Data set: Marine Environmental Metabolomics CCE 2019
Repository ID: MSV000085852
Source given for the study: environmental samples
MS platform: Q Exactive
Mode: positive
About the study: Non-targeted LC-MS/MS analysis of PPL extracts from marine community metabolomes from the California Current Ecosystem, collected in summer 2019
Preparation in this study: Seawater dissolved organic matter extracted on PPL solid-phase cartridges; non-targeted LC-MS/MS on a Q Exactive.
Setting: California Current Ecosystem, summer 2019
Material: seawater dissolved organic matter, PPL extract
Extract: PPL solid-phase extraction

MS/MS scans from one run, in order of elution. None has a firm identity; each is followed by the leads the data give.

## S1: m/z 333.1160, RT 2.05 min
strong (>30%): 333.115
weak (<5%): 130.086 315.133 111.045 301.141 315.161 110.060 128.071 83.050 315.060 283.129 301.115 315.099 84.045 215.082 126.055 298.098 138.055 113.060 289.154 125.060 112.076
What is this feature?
Fragments with one fitting formula: 138.055 C7H8NO2+, 130.086 C6H12NO2+, 128.071 C6H10NO2+, 126.055 C6H8NO2+, 125.060 C7H9O2+, 113.060 C6H9O2+, 112.076 C6H10NO+, 111.045 C6H7O2+, 110.060 C6H8NO+, 84.045 C4H6NO+, 83.050 C5H7O+.

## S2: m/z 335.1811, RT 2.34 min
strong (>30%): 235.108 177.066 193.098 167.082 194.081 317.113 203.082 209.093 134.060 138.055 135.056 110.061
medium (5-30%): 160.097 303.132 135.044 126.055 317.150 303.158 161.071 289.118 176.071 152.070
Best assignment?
Fragments with one fitting formula: 167.082 C8H11N2O2+, 134.060 C8H8NO+, 126.055 C6H8NO2+, 110.061 C6H8NO+.

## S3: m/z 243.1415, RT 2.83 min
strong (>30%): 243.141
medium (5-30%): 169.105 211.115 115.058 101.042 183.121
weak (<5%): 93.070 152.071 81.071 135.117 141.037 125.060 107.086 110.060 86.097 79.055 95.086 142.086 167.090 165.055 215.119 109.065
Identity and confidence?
Precursor loses CH4O to 211.115, C2H4O2 to 183.121. Ranked ion formulas (unconfirmed): C13H23O2S+ 0.82. Under C13H23O2S+: main product ions: 211.115 C12H19OS+, 183.121 C11H19S+, 169.105 C10H17S+, 167.090 C10H15S+, 141.037 C7H9OS+, 135.117 C10H15+, 125.060 C7H9O2+, 115.058 C6H11S+, 109.065 C7H9O+, 107.086 C8H11+, 101.042 C5H9S+, 95.086 C7H11+, 93.070 C7H9+, 81.071 C6H9+, 79.055 C6H7+.

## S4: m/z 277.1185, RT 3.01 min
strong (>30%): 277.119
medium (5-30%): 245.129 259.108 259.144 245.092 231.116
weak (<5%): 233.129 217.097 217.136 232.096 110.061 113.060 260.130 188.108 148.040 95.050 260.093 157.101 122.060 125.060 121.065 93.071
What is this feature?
Composition C14H17N2O4+; not identified further.
Fragment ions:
m/z 277.119 C14H17N2O4+ precursor
m/z 260.093 C14H14NO4+
m/z 259.108 C14H15N2O3+
m/z 245.092 C13H13N2O3+
m/z 233.129 C13H17N2O2+
m/z 217.097 C12H13N2O2+
m/z 188.108 C12H14NO+
m/z 157.101 C12H13+
m/z 148.040 C8H6NO2+
m/z 125.060 C7H9O2+
m/z 122.060 C7H8NO+
m/z 121.065 C8H9O+
m/z 113.060 C6H9O2+
m/z 110.061 C6H8NO+
m/z 95.050 C6H7O+
m/z 93.071 C7H9+

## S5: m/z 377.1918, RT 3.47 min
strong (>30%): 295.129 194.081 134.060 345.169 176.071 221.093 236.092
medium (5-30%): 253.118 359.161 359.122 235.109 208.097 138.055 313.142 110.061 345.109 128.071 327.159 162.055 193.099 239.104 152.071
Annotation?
C16H29N2O8+; most likely C16H28N2O8 as [M+H]+. No structure assigned.
Fragment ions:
m/z 295.129 C14H19N2O5+
m/z 194.081 C10H12NO3+
m/z 176.071 C10H10NO2+
m/z 162.055 C9H8NO2+
m/z 152.071 C8H10NO2+
m/z 138.055 C7H8NO2+
m/z 134.060 C8H8NO+
m/z 128.071 C6H10NO2+
m/z 110.061 C6H8NO+

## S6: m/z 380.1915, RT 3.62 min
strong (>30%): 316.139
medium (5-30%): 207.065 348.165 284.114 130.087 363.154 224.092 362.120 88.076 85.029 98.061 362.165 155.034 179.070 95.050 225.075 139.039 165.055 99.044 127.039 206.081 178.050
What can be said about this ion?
C16H30NO9+; most likely C16H29NO9 as [M+H]+. No structure assigned.
Fragment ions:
m/z 316.139 C14H22NO7+
m/z 284.114 C13H18NO6+
m/z 207.065 C11H11O4+
m/z 179.070 C10H11O3+
m/z 178.050 C9H8NO3+
m/z 165.055 C9H9O3+
m/z 155.034 C7H7O4+
m/z 139.039 C7H7O3+
m/z 130.087 C6H12NO2+
m/z 127.039 C6H7O3+
m/z 99.044 C5H7O2+
m/z 98.061 C5H8NO+
m/z 95.050 C6H7O+
m/z 88.076 C4H10NO+
m/z 85.029 C4H5O2+

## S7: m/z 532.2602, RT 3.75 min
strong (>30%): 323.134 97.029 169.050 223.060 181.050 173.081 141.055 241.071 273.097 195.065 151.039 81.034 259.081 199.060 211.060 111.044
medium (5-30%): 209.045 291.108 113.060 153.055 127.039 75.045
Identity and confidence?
C21H42NO14+; most likely C21H38O14 as [M+NH4]+. No structure assigned. Class: Organooxygen compounds.
Fragment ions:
m/z 241.071 C11H13O6+
m/z 223.060 C11H11O5+
m/z 211.060 C10H11O5+
m/z 209.045 C10H9O5+
m/z 199.060 C9H11O5+
m/z 195.065 C10H11O4+
m/z 181.050 C9H9O4+
m/z 173.081 C8H13O4+
m/z 169.050 C8H9O4+
m/z 153.055 C8H9O3+
m/z 151.039 C8H7O3+
m/z 141.055 C7H9O3+
m/z 127.039 C6H7O3+
m/z 113.060 C6H9O2+
m/z 111.044 C6H7O2+
m/z 97.029 C5H5O2+
m/z 81.034 C5H5O+
m/z 75.045 C3H7O2+

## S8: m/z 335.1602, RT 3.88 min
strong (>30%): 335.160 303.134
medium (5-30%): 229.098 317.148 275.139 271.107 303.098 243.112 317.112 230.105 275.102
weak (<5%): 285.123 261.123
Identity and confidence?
Composition C17H23N2O5+; not identified further. This ion alone may not settle the call.

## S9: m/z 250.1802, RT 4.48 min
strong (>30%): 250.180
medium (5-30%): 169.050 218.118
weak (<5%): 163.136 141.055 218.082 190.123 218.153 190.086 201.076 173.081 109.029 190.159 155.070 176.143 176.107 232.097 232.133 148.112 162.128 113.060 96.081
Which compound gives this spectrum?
Tentative composition C15H24NO2+.

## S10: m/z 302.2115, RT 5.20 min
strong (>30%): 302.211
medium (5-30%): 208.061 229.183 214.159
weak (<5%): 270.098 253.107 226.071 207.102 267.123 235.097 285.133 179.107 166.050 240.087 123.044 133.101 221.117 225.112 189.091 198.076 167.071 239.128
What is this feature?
Fragments with one fitting formula: 133.101 C10H13+, 123.044 C7H7O2+.

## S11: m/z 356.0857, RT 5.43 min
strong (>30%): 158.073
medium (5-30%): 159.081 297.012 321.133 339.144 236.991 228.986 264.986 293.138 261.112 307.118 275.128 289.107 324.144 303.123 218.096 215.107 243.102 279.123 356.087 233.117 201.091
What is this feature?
Precursor loses C3H9N to 297.012.

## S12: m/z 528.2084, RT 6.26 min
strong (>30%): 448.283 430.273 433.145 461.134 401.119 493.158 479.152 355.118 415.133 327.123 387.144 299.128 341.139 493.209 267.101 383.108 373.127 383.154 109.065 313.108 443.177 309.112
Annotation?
Tentative composition C24H34NO12+. A better scan would help confirm this.

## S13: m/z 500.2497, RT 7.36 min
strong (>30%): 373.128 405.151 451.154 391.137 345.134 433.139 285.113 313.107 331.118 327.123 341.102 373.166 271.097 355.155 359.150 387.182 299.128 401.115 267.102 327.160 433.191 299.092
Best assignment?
Tentative composition C24H38NO10+. This ion alone may not settle the call. Some main peaks are unassigned, so the spectrum may be mixed.

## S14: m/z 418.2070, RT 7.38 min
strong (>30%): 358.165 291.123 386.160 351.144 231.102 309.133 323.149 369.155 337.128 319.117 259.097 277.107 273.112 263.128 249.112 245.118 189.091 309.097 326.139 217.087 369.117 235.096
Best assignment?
C19H32NO9+; most likely C19H28O9 as [M+NH4]+. No structure assigned.

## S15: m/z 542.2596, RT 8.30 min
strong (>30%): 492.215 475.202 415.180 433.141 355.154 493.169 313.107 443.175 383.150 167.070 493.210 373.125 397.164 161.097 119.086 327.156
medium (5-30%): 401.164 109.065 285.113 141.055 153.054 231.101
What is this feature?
Fragments with one fitting formula: 141.055 C7H9O3+, 119.086 C9H11+, 109.065 C7H9O+.

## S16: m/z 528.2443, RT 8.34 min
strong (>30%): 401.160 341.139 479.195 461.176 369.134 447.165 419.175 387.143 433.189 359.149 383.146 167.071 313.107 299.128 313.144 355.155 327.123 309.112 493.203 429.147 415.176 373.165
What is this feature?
Tentative composition C25H38NO11+.

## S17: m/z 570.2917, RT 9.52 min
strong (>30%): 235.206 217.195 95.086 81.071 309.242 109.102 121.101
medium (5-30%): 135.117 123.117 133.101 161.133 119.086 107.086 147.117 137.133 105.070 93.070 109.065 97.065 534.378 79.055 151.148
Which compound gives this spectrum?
C25H48NO11S+; most likely C25H44O11S as [M+NH4]+. No structure assigned.
Fragment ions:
m/z 235.206 C16H27O+
m/z 217.195 C16H25+
m/z 161.133 C12H17+
m/z 151.148 C11H19+
m/z 147.117 C11H15+
m/z 137.133 C10H17+
m/z 135.117 C10H15+
m/z 133.101 C10H13+
m/z 123.117 C9H15+
m/z 121.101 C9H13+
m/z 119.086 C9H11+
m/z 109.102 C8H13+
m/z 109.065 C7H9O+
m/z 107.086 C8H11+
m/z 105.070 C8H9+
m/z 97.065 C6H9O+
m/z 95.086 C7H11+
m/z 93.070 C7H9+
m/z 81.071 C6H9+
m/z 79.055 C6H7+

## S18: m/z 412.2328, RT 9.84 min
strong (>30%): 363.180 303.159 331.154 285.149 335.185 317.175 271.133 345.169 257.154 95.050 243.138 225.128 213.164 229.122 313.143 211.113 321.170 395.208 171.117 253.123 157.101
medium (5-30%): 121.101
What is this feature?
C21H34NO7+; most likely C21H30O7 as [M+NH4]+. No structure assigned.
Fragment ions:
m/z 395.208 C21H31O7+
m/z 321.170 C18H25O5+
m/z 317.175 C19H25O4+
m/z 285.149 C18H21O3+
m/z 225.128 C16H17O+
m/z 213.164 C16H21+
m/z 211.113 C15H15O+
m/z 171.117 C13H15+
m/z 157.101 C12H13+
m/z 121.101 C9H13+
m/z 95.050 C6H7O+

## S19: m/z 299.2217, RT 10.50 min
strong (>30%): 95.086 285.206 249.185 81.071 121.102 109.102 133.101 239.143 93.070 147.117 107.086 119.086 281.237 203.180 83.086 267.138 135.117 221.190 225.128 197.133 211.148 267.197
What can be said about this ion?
Tentatively the lipid FA 16:2;O2 methyl ester (C17H30O4, [M+H]+).
Fragment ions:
m/z 285.206 C16H29O4+
m/z 267.197 C16H27O3+
m/z 249.185 C16H25O2+
m/z 221.190 C15H25O+
m/z 211.148 C16H19+
m/z 203.180 C15H23+
m/z 197.133 C15H17+
m/z 147.117 C11H15+
m/z 135.117 C10H15+
m/z 133.101 C10H13+
m/z 121.102 C9H13+
m/z 119.086 C9H11+
m/z 109.102 C8H13+
m/z 107.086 C8H11+
m/z 95.086 C7H11+
m/z 93.070 C7H9+
m/z 83.086 C6H11+
m/z 81.071 C6H9+

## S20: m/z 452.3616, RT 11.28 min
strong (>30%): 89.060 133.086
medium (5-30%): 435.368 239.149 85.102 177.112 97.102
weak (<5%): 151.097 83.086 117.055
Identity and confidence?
Fragments with one fitting formula: 133.086 C6H13O3+, 97.102 C7H13+, 89.060 C4H9O2+, 85.102 C6H13+.

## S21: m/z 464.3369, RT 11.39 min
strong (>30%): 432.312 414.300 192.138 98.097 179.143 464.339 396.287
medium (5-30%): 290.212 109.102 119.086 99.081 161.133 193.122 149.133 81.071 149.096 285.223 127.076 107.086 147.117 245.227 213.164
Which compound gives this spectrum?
C27H46NO5+; most likely C27H45NO5 as [M+H]+. No structure assigned.
Fragment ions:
m/z 464.339 C27H46NO5+ precursor
m/z 432.312 C26H42NO4+
m/z 290.212 C18H28NO2+
m/z 285.223 C20H29O+
m/z 245.227 C18H29+
m/z 213.164 C16H21+
m/z 193.122 C12H17O2+
m/z 179.143 C12H19O+
m/z 161.133 C12H17+
m/z 149.133 C11H17+
m/z 149.096 C10H13O+
m/z 147.117 C11H15+
m/z 127.076 C7H11O2+
m/z 119.086 C9H11+
m/z 109.102 C8H13+
m/z 107.086 C8H11+
m/z 99.081 C6H11O+
m/z 98.097 C6H12N+
m/z 81.071 C6H9+

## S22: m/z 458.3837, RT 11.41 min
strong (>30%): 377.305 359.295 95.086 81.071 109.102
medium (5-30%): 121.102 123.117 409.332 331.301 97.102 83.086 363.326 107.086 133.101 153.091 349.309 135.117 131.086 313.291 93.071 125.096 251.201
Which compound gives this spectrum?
C26H52NO5+; most likely C26H48O5 as [M+NH4]+. No structure assigned.
Fragment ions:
m/z 409.332 C25H45O4+
m/z 363.326 C24H43O2+
m/z 359.295 C24H39O2+
m/z 331.301 C23H39O+
m/z 313.291 C23H37+
m/z 251.201 C16H27O2+
m/z 153.091 C9H13O2+
m/z 135.117 C10H15+
m/z 133.101 C10H13+
m/z 131.086 C10H11+
m/z 125.096 C8H13O+
m/z 123.117 C9H15+
m/z 121.102 C9H13+
m/z 109.102 C8H13+
m/z 107.086 C8H11+
m/z 97.102 C7H13+
m/z 95.086 C7H11+
m/z 93.071 C7H9+
m/z 83.086 C6H11+
m/z 81.071 C6H9+
